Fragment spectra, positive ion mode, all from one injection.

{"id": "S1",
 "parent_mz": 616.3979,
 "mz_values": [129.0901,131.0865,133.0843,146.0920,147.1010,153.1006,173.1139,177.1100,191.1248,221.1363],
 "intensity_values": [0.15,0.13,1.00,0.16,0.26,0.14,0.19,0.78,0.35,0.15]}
Small ions: 147.1010 C7H15O3+, 129.0901 C7H13O2+. RT = 6.9 min

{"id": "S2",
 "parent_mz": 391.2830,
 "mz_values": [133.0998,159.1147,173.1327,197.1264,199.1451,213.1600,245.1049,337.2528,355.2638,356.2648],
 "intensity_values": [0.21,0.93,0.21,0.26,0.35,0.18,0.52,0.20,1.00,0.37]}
Ion C24H39O4+, likely [M+H]+ of C24H38O4; structure open. Some main peaks are unassigned, so the spectrum may be mixed. RT = 7.5 min

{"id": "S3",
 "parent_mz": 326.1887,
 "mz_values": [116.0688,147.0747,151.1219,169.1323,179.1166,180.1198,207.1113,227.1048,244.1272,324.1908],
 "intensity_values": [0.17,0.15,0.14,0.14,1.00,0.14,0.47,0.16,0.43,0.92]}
Small ions: 169.1323 C9H17N2O+, 151.1219 C9H15N2+, 147.0747 C5H11N2O3+. RT = 6.9 min

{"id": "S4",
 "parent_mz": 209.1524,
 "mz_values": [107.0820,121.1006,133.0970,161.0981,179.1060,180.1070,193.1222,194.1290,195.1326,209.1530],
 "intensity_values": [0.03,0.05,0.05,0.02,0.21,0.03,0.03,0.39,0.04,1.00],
 "ann": ["","C9H13+ (C4H8O2 lost)","","","C11H15O2+ (C2H6 lost)","","","C12H18O2+•","","precursor"]}
Ion C13H21O2+, likely [M+H]+ of C13H20O2; structure open. A better scan would help confirm this. RT = 8.0 min

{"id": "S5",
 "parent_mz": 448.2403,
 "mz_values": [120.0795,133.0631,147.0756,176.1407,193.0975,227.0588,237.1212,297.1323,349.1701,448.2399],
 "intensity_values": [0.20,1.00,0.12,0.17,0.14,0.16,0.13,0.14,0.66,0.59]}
Small ions: 147.0756 C5H11N2O3+, 120.0795 C8H10N+. Commonly read as 120.0795 (phenylalanine immonium), though other structures fit. RT = 7.3 min

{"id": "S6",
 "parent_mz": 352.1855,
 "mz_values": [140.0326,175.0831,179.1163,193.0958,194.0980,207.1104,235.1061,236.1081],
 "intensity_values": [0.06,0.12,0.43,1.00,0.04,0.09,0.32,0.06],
 "ann": ["C6H6NO3+","","C10H15N2O+","C10H13N2O2+","","C11H15N2O2+","C12H15N2O3+",""]}
Tentative composition C17H26N3O5+. RT = 7.4 min

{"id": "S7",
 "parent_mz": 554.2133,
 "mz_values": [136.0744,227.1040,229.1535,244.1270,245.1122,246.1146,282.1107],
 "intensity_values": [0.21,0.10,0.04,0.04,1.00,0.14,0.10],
 "ann": ["C8H10NO+","C15H15O2+","C11H21N2O3+","C10H18N3O4+","C10H17N2O5+","","C17H16NO3+"]}
Tentative composition C28H32N3O9+. A better scan would help confirm this. RT = 7.0 min

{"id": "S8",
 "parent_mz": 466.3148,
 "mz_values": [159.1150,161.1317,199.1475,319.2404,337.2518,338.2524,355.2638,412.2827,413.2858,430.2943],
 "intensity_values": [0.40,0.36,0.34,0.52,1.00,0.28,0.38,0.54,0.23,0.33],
 "ann": ["C12H15+","C12H17+","C15H19+","C24H31+","","","","C26H38NO3+ (3 H2O lost)","",""]}
Ion formula C26H44NO6+; adduct and structure open. Class: Steroids and steroid derivatives. A better scan would help confirm this. RT = 7.1 min

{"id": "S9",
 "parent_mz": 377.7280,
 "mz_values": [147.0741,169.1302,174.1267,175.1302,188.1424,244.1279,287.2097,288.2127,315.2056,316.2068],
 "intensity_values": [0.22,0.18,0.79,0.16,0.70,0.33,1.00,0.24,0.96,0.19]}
Small ions: 174.1267 C12H16N+. RT = 7.3 min

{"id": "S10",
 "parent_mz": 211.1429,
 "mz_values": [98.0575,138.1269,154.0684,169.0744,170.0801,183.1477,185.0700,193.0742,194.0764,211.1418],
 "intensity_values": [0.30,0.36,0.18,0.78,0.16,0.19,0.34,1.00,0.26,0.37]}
Tentative composition C11H19N2O2+. Some main peaks are unassigned, so the spectrum may be mixed. RT = 7.3 min

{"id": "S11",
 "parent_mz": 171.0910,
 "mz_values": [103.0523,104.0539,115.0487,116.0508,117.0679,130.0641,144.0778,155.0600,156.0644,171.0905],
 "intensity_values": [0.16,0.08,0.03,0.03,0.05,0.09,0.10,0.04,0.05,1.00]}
Ion formula C11H11N2+; adduct and structure open. A better scan would help confirm this. RT = 7.0 min

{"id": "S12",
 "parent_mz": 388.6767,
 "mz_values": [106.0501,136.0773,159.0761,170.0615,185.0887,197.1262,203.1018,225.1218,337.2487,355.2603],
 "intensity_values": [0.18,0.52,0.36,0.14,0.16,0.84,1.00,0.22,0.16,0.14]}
No annotation. RT = 7.6 min

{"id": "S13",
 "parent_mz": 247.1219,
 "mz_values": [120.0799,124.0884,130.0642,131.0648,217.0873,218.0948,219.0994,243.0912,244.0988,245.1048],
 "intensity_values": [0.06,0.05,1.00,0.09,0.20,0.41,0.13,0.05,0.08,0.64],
 "ann": ["C8H10N+","","C9H8N+ indolylmethyl (quinolinium)","","C16H11N+•","C16H12N+ (CH3N lost)","","","",""]}
[M+H]+ of C17H14N2, probably 3,3'-Diindolylmethane, c1ccc2c(Cc3c[nH]c4ccccc34)c[nH]c2c1. RT = 7.8 min.
Possible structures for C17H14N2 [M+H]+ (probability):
  0.71 3,3'-Diindolylmethane, c1ccc2c(Cc3c[nH]c4ccccc34)c[nH]c2c1
  0.29 other

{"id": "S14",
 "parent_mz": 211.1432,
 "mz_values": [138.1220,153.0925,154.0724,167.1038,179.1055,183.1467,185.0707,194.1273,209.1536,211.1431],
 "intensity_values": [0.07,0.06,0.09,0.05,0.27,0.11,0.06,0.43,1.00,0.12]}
Ion formula C11H19N2O2+; adduct and structure open. Some main peaks are unassigned, so the spectrum may be mixed. RT = 7.9 min

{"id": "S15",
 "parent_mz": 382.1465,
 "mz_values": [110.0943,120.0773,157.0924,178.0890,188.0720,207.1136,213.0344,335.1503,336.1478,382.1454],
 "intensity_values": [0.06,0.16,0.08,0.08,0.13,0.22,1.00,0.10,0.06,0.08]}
Formula candidates: C22H24NO3S+ (50% of fragment height). RT = 7.6 min

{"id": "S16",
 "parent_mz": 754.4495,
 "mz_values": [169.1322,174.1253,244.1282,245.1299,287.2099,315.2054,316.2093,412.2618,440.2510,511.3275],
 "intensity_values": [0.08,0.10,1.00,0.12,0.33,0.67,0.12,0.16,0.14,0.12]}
Small ions: 169.1322 C9H17N2O+. RT = 7.3 min

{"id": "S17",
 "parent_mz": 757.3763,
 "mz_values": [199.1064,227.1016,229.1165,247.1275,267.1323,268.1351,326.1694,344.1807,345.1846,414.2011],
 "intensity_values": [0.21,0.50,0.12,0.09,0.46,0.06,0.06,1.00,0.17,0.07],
 "ann": ["C9H15N2O3+","","C10H17N2O4+","","","","C15H24N3O5+","","",""]}
Tentative composition C37H53N6O11+. RT = 6.8 min

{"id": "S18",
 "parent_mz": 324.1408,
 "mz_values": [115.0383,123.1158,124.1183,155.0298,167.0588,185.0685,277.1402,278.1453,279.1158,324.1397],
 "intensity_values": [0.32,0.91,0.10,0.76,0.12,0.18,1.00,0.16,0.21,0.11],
 "ann": ["C5H7O3+","C9H15+","","C5H8NaO4+","","","","","","precursor"]}
Ion C14H23NNaO6+, likely [M+Na]+ of C14H23NO6; structure open. RT = 7.6 min

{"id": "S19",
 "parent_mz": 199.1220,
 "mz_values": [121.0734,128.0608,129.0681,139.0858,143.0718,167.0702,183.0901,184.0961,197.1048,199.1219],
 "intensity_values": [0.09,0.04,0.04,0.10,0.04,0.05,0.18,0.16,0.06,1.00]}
Ion formula C13H15N2+; adduct and structure open. A better scan would help confirm this. RT = 7.1 min

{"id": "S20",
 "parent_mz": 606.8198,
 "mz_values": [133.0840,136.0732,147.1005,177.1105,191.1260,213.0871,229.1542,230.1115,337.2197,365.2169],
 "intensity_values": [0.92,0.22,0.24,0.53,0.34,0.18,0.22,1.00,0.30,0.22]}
Small ions: 147.1005 C7H15O3+. RT = 7.2 min

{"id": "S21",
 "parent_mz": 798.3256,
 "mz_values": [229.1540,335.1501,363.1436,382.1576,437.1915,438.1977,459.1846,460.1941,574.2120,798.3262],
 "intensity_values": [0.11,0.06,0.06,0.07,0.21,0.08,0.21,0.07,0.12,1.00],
 "ann": ["C14H22NaO+","","","","","","","","","precursor"]}
Ion C35H49N7NaO13+, likely [M+Na]+ of C35H49N7O13; structure open. Class: Polypeptides. Another ion of the same compound would help confirm this. RT = 7.6 min

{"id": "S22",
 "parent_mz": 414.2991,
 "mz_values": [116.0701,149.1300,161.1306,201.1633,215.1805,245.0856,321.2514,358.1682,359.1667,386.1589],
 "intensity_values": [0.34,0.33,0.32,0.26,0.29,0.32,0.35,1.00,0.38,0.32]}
Ion formula C26H40NO3+; adduct and structure open. Possibly formed in the source. Some main peaks are unassigned, so the spectrum may be mixed. RT = 7.4 min

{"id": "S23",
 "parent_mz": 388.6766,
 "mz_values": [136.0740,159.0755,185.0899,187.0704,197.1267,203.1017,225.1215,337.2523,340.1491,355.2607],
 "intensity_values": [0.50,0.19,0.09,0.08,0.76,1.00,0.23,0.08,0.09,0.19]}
Small ions: 159.0755 C6H11N2O3+. RT = 7.0 min

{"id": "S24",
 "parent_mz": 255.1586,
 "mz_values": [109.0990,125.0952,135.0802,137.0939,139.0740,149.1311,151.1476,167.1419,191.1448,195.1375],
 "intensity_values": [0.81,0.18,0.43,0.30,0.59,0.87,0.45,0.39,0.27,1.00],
 "ann": ["","C8H13O+","C9H11O+","","C8H11O2+","C11H17+","C11H19+","C11H19O+ (C3H4O3 lost)","","C12H19O2+ (C2H4O2 lost)"]}
Ion formula C14H23O4+; adduct and structure open. A better scan would help confirm this. RT = 7.1 min

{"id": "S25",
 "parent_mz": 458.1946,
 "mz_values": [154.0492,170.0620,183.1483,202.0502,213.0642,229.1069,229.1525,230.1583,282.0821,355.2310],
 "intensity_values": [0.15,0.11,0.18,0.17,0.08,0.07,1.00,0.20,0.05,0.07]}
Small ions: 154.0492 C7H8NO3+. RT = 8.0 min

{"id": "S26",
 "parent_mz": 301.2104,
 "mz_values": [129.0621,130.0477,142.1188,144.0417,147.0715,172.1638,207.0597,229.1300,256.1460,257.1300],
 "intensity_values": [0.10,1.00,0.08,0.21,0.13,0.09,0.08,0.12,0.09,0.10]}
Tentative composition C15H29N2O4+. Some main peaks are unassigned, so the spectrum may be mixed. RT = 7.7 min

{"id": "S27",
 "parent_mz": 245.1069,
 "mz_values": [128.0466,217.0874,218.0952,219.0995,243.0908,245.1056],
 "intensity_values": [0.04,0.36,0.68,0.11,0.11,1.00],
 "ann": ["","C16H11N+•","C16H12N+ (HCN lost)","","","precursor"]}
Tentative composition C17H13N2+. This spectrum alone may not be enough to confirm it. RT = 8.0 min

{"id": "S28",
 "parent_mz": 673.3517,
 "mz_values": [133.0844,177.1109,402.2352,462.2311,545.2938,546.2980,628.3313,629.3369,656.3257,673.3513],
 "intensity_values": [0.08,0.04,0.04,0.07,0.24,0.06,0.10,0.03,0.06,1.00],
 "ann": ["","","C22H32N3O4+","","C28H41N4O7+","","","","","precursor"]}
Ion C31H50N6NaO9+, likely [M+Na]+ of C31H50N6O9; structure open. RT = 6.9 min

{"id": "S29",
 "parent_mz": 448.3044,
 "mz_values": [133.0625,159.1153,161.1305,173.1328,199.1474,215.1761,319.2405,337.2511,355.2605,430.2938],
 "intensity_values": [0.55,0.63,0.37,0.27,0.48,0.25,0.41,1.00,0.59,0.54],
 "ann": ["","C12H15+","C12H17+","","C15H19+","","C24H31+","C24H33O+","C24H35O2+ (C2H7NO3 lost)",""]}
Ion C26H42NO5+, likely [M+H]+ of C26H41NO5; structure open. RT = 7.5 min

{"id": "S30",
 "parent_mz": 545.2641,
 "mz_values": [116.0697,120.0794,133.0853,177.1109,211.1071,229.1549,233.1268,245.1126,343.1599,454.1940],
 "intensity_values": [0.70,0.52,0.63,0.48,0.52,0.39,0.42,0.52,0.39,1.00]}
Small ions: 133.0853 C6H13O3+, 120.0794 C8H10N+, 116.0697 C5H10NO2+. Commonly read as 133.0853 (polyethylene glycol unit), 120.0794 (phenylalanine immonium), though other structures fit. RT = 7.3 min

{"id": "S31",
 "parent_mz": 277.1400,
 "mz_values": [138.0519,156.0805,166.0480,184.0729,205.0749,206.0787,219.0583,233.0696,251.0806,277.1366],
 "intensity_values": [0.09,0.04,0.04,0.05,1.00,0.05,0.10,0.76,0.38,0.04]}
Ion formula C14H22NaO4+; adduct and structure open. Another ion of the same compound would help confirm this. Some main peaks are unassigned, so the spectrum may be mixed. RT = 7.2 min

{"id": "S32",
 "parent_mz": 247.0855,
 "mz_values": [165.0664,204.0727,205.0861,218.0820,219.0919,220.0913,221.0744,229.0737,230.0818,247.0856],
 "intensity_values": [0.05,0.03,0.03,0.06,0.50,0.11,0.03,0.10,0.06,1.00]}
Ion formula C16H11N2O+; adduct and structure open. A better scan would help confirm this. RT = 7.2 min

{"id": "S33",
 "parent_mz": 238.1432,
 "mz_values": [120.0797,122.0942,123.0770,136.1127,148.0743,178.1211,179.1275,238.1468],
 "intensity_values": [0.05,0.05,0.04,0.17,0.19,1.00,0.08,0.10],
 "ann": ["C8H10N+","","","","C9H10NO+ (C4H10O2 lost)","C11H16NO+ (C2H4O2 lost)","",""]}
Ion C13H20NO3+, likely [M+H]+ of C13H19NO3; structure open. A better scan would help confirm this. RT = 7.3 min

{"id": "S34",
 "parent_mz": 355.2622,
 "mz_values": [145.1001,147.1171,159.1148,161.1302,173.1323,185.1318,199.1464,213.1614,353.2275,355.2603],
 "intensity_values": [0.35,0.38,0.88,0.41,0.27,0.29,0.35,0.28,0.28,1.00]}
Small ions: 145.1001 C11H13+. RT = 7.0 min

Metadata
Sample origin: Staphylococcus aureus
Mass spectrometer: maXis
Preparation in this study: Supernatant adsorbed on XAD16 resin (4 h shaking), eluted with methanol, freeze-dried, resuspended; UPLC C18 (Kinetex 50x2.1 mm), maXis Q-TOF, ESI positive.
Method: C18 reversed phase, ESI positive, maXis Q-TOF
Material: culture supernatant XAD16 extract
Setting: anaerobic culture
Strain: JE2
Treatment: monoculture
Medium: BHI liquid medium
Study: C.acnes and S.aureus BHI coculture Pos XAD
